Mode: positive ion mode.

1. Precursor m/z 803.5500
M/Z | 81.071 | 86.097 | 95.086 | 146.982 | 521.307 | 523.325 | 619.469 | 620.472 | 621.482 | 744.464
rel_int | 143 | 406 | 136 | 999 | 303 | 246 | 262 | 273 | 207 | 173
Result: Small ions: 95.086 C7H11+, 86.097 C5H12N+. Elutes at 7.3 min.

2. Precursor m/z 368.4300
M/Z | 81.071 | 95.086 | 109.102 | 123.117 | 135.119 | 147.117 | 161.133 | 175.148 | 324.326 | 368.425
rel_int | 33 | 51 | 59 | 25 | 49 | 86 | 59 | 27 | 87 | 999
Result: Small ions: 161.133 C12H17+, 147.117 C11H15+, 123.117 C9H15+, 109.102 C8H13+, 95.086 C7H11+. Elutes at 7.4 min.

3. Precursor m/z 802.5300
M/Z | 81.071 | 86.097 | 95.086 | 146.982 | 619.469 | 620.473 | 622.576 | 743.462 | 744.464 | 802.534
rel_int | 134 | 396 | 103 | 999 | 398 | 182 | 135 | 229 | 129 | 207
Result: Small ions: 95.086 C7H11+, 86.097 C5H12N+. Elutes at 7.6 min.

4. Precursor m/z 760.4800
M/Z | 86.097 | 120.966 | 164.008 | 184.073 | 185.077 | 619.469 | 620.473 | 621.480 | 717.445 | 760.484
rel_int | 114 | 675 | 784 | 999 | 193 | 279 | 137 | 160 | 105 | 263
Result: Small ions: 86.097 C5H12N+. Elutes at 7.8 min.

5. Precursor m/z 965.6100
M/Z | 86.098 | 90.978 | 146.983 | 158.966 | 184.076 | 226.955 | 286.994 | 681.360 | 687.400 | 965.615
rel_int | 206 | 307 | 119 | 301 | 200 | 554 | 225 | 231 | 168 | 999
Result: Unassigned. Elutes at 7.8 min.

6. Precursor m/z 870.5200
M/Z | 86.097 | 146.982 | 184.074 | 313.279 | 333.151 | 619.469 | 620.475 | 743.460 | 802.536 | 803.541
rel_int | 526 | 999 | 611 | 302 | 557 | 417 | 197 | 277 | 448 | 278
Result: Small ions: 86.097 C5H12N+. Elutes at 7.8 min.

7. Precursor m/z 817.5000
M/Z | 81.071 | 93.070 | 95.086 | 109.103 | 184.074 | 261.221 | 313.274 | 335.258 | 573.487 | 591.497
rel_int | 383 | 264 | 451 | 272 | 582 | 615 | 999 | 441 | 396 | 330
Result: Small ions: 95.086 C7H11+, 93.070 C7H9+, 81.071 C6H9+. Elutes at 7.8 min.

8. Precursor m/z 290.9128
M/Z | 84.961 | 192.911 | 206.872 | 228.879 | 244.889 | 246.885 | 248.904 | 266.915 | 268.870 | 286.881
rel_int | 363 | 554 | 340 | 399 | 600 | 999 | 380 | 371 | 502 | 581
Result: Likely inorganic or metal-containing ion. Elutes at 7.9 min.

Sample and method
Source: Zea mays
Instrument: Q-Exactive
Method: Q-Exactive LC-MS/MS
Health: infected
Project: 3D-Maize I
MassIVE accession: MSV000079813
